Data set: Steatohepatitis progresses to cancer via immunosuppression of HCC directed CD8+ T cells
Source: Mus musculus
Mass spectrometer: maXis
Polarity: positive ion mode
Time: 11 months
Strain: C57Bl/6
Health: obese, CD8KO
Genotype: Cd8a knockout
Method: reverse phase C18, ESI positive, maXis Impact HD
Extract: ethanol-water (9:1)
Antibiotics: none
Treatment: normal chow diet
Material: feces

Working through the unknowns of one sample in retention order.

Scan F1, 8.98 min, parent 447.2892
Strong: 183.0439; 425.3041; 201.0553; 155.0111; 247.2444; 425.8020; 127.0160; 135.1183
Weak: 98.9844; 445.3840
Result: Best ion formula, uncertain: C23H44O6P+. Another ion of the same compound would help confirm this. Confidence 0.87.
Fragment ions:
  98.9844 = H4O4P+
  127.0160 = C2H8O4P+
  135.1183 = C10H15+
  155.0111 = C3H8O5P+
  247.2444 = C18H31+

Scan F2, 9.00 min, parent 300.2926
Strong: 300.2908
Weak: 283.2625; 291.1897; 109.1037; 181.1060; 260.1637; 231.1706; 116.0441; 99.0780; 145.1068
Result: Best ion formula, uncertain: C18H38NO2+.

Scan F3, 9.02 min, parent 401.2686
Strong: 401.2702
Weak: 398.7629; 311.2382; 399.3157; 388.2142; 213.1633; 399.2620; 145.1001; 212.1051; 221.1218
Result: Best ion formula, uncertain: C23H38NaO4+. This scan alone may not settle the call.
